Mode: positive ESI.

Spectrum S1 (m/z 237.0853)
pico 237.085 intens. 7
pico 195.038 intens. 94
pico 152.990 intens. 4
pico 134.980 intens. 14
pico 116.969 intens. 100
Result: Likely calcium adduct ion: CaC8H21O3S+. Eluted at 791 s.

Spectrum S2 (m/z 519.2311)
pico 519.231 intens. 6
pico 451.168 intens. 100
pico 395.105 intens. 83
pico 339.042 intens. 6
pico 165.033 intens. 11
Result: Ion formula probably C24H41O8P2+. Eluted at 709 s.
Chance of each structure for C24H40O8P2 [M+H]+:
15% CC1(C)COP(=O)(Oc2cc(C(C)(C)C)c(OP3(=O)OCC(C)(C)CO3)cc2C(C)(C)C)OC1 (in silico)
85% none of these
Annotated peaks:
m/z 519.231 precursor
m/z 451.168 C19H33O8P2+ loss of C5H8
m/z 395.105 C15H25O8P2+
m/z 339.042 C11H17O8P2+
m/z 165.033 C5H10O4P+

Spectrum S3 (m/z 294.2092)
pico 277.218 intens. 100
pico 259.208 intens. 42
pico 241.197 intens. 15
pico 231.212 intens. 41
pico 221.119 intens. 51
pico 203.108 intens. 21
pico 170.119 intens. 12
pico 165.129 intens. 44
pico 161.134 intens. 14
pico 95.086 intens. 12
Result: Fragments with one fitting formula: 170.119 C9H16NO2+, 165.129 C11H17O+, 161.134 C12H17+. Eluted at 730 s.

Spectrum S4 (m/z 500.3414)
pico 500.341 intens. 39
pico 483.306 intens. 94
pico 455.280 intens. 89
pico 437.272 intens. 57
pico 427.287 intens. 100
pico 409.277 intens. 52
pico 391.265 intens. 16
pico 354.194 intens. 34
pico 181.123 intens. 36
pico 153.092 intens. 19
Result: Neutral losses: C3H9NO2 to 409.277. Eluted at 717 s.

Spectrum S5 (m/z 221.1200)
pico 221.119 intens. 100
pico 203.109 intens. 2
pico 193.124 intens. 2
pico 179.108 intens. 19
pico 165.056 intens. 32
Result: Ion C13H17O3+, likely [M+H]+ of C13H16O3; structure open. Eluted at 731 s.
Annotated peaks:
m/z 221.119 precursor
m/z 203.109 C13H15O2+ loss of H2O
m/z 193.124 C12H17O2+ loss of CO
m/z 179.108 C11H15O2+ loss of C2H2O
m/z 165.056 C9H9O3+ loss of C4H8

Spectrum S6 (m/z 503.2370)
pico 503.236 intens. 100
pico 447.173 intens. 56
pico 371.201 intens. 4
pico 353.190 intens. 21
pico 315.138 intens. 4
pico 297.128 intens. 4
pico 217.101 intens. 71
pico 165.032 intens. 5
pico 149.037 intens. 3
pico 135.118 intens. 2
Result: Neutral losses: C4H8 to 447.173. Tentative formulas, best first: C24H41O7P2+, score 0.80. The first would be C24H40O7P2 as [M+H]+. Under C24H41O7P2+: peaks explained: 447.173 C20H33O7P2+, 353.190 C19H30O4P+, 297.128 C15H22O4P+, 217.101 C10H18O3P+, 165.032 C5H10O4P+. Eluted at 767 s.

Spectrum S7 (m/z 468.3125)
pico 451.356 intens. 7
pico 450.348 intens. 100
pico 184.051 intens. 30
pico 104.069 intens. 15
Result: Ion formula probably C22H47NO7P+. Some main peaks are unassigned, so the spectrum may be mixed. Eluted at 799 s.

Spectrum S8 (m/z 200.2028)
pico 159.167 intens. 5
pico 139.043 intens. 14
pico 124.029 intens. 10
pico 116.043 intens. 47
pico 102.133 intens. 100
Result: Ion formula C12H26NO+; adduct and structure open. Some main peaks are unassigned, so the spectrum may be mixed. Eluted at 746 s.

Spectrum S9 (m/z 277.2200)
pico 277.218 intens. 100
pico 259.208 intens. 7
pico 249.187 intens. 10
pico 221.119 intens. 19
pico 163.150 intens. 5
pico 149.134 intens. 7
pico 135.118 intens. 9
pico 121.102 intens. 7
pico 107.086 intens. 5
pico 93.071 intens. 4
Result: Ion formula probably C18H29O2+. Eluted at 703 s.
Annotated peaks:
m/z 277.218 precursor
m/z 259.208 C18H27O+ loss of H2O
m/z 249.187 C16H25O2+ loss of C2H4
m/z 163.150 C12H19+
m/z 149.134 C11H17+
m/z 135.118 C10H15+
m/z 121.102 C9H13+
m/z 107.086 C8H11+
m/z 93.071 C7H9+

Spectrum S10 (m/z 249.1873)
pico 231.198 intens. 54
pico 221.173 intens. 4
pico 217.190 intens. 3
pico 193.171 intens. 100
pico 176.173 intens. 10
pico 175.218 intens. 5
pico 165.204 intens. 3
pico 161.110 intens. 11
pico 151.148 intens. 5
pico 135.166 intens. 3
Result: Ion formula C16H25O2+; adduct and structure open. A better scan would help confirm this. Some main peaks are unassigned, so the spectrum may be mixed. Eluted at 761 s.

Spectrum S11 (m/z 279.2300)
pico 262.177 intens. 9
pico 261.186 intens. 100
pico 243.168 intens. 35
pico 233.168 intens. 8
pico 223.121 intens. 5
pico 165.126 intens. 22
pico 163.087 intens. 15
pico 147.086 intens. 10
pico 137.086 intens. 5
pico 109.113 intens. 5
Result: Ion formula probably C13H31N2O4+. A better scan would help confirm this. Some main peaks are unassigned, so the spectrum may be mixed. Eluted at 773 s.

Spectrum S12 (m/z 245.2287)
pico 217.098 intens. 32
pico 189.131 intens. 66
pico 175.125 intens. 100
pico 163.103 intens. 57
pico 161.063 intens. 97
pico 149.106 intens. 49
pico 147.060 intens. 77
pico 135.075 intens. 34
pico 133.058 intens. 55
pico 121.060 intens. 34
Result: Ion formula C18H29+; adduct and structure open. A better scan would help confirm this. Some main peaks are unassigned, so the spectrum may be mixed. Eluted at 786 s.

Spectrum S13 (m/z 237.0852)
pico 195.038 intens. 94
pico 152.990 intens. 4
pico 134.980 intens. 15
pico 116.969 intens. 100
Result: Likely calcium adduct ion: CaC8H21O3S+. Eluted at 716 s.

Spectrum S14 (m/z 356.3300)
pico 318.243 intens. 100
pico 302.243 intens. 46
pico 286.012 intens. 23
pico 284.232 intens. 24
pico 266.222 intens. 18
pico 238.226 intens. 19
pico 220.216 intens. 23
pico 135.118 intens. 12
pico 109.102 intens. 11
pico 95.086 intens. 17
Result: Fragments with one fitting formula: 135.118 C10H15+, 109.102 C8H13+, 95.086 C7H11+. Eluted at 778 s.

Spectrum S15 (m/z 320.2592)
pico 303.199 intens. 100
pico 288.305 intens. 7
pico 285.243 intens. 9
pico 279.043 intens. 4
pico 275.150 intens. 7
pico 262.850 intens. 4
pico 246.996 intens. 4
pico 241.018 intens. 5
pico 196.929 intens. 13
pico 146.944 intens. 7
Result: Ion formula probably C18H35NNaO2+. This ion alone may not settle the call. Eluted at 760 s.

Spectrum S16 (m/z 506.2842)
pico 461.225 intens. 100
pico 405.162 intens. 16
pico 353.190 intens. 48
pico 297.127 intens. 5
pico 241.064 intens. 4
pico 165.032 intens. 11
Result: Neutral losses: C2H7N to 461.225. Tentative formulas, best first: C24H46NO6P2+, score 0.53. The first would be C24H45NO6P2 as [M+H]+. Under C24H46NO6P2+: fragments: 461.225 C22H39O6P2+, 405.162 C18H31O6P2+. Eluted at 742 s.

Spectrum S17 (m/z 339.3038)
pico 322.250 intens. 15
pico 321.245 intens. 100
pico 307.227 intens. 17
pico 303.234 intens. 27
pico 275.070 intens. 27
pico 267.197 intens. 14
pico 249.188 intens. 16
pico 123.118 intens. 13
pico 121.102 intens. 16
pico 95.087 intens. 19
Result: Fragments with one fitting formula: 123.118 C9H15+, 121.102 C9H13+, 95.087 C7H11+. Eluted at 747 s.

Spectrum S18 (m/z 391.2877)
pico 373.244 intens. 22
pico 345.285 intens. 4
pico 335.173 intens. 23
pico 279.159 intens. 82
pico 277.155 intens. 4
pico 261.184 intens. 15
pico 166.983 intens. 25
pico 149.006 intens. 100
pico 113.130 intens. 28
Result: Ion formula probably C24H39O4+. Some main peaks are unassigned, so the spectrum may be mixed. Eluted at 802 s.

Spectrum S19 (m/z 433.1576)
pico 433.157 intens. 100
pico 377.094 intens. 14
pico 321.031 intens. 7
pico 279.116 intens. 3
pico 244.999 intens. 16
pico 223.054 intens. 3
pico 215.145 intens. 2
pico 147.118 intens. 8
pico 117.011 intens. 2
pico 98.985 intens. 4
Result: Neutral losses: C4H8 to 377.094. Fragments with one fitting formula: 147.118 C11H15+. Tentative formulas, best first: C19H31O7P2+, score 0.29. Eluted at 770 s.

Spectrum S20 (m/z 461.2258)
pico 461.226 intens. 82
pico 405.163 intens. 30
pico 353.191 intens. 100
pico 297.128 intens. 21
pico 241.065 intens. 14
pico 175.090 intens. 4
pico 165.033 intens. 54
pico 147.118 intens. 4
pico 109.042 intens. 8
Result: Neutral losses: C4H8 to 405.163. Tentative formulas, best first: C22H39O6P2+, score 0.44. Eluted at 734 s.

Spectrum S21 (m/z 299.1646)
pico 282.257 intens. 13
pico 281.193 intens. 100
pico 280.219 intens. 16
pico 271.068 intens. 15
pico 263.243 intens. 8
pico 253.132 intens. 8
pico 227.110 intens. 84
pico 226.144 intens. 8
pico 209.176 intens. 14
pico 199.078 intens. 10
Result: Ion formula C17H24NaO3+; adduct and structure open. This ion alone may not settle the call. Some main peaks are unassigned, so the spectrum may be mixed. Eluted at 738 s.

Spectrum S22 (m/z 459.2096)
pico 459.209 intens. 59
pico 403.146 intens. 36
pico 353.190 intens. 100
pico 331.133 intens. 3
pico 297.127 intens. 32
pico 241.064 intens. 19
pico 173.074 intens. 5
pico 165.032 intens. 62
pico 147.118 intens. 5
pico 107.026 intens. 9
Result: Neutral losses: C4H8 to 403.146. Tentative formulas, best first: C22H37O6P2+, score 0.42. Eluted at 719 s.

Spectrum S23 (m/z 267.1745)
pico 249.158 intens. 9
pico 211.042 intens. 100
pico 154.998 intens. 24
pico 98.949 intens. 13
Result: Ion formula probably C12H28O4P+. Some main peaks are unassigned, so the spectrum may be mixed. Eluted at 770 s.

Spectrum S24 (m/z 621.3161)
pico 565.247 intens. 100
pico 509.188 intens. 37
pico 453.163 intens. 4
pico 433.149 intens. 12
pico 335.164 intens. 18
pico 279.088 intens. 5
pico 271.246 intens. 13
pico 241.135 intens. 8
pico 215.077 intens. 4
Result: Ion formula C33H51O7P2+; adduct and structure open. A better scan would help confirm this. Eluted at 767 s.

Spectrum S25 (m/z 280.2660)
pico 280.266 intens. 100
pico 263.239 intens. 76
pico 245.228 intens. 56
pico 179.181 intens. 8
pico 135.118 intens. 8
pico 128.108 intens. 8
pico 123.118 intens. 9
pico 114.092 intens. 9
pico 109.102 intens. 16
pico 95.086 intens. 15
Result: Likely the lipid FA 18:2 amide (C18H33NO, [M+H]+). Eluted at 722 s.
Annotated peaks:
m/z 280.266 precursor
m/z 263.239 C18H31O+ loss of NH3
m/z 245.228 C18H29+ loss of H2O + NH3
m/z 179.181 C13H23+
m/z 135.118 C10H15+
m/z 128.108 C7H14NO+
m/z 123.118 C9H15+
m/z 114.092 C6H12NO+
m/z 109.102 C8H13+
m/z 95.086 C7H11+

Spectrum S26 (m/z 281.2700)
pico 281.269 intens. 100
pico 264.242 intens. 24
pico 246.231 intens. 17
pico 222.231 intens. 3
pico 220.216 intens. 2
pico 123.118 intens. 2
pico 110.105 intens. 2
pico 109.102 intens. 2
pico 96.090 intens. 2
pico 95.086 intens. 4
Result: Ion formula probably C18H34NO+. The selected precursor is its M+1 isotope peak. Eluted at 788 s.

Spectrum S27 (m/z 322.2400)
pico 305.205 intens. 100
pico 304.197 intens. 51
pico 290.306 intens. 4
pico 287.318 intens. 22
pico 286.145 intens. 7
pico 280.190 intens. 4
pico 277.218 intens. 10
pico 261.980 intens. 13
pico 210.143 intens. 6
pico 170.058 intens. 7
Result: Ion formula C19H32NO3+; adduct and structure open. A better scan would help confirm this. Some main peaks are unassigned, so the spectrum may be mixed. Eluted at 736 s.

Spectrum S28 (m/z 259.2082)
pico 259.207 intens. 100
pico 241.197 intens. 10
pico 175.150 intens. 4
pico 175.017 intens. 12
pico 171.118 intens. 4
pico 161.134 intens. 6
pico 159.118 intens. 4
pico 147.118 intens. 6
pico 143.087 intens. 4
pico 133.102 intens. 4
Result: Ion formula C18H27O+; adduct and structure open. Eluted at 758 s.
Annotated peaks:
m/z 259.207 precursor
m/z 241.197 C18H25+ loss of H2O
m/z 175.150 C13H19+ loss of C5H8O
m/z 171.118 C13H15+ loss of C5H12O
m/z 161.134 C12H17+ loss of C6H10O
m/z 159.118 C12H15+
m/z 147.118 C11H15+
m/z 143.087 C11H11+
m/z 133.102 C10H13+

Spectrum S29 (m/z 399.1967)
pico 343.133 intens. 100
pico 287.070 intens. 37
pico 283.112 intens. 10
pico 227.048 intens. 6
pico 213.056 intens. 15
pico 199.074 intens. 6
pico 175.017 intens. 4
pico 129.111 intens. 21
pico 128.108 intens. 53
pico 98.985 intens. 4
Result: Neutral losses: C4H8 to 343.133. Fragments with one fitting formula: 128.108 C7H14NO+. Eluted at 800 s.

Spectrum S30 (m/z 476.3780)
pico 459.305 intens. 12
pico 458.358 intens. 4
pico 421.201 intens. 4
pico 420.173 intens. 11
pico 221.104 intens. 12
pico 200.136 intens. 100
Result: Ion formula probably C29H50NO4+. Some main peaks are unassigned, so the spectrum may be mixed. Eluted at 739 s.

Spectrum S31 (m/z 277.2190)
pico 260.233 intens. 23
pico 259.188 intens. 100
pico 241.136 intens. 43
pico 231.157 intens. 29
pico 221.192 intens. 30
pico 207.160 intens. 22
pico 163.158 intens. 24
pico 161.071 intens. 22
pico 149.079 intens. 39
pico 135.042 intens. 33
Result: Ion formula probably C18H29O2+. A better scan would help confirm this. Some main peaks are unassigned, so the spectrum may be mixed. Eluted at 763 s.

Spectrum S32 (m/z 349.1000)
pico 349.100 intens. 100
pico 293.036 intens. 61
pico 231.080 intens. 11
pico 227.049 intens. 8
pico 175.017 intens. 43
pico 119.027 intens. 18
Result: Neutral losses: C4H8 to 293.036. Tentative formulas, best first: C14H23O6P2+, score 0.16. Eluted at 786 s.

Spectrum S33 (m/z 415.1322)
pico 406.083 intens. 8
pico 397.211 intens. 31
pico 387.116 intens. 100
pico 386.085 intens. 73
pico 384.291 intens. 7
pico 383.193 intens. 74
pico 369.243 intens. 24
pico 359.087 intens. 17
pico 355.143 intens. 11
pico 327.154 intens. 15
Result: Ion formula C24H19N2O5+; adduct and structure open. A better scan would help confirm this. Some main peaks are unassigned, so the spectrum may be mixed. Eluted at 725 s.

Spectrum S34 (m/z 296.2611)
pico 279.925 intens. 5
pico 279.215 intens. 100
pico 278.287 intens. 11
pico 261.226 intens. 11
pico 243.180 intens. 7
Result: Ion formula C18H34NO2+; adduct and structure open. A better scan would help confirm this. Some main peaks are unassigned, so the spectrum may be mixed. Eluted at 770 s.

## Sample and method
Organism: Mus musculus
Acquired on: LTQ Orbitrap Velos
Preparation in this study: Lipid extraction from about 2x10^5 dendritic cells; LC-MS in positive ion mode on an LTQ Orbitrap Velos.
Treatment: mock inoculum
Material: dendritic cells
Method: lipidomics, positive mode, LTQ Orbitrap Velos
Time: 12 h
Project: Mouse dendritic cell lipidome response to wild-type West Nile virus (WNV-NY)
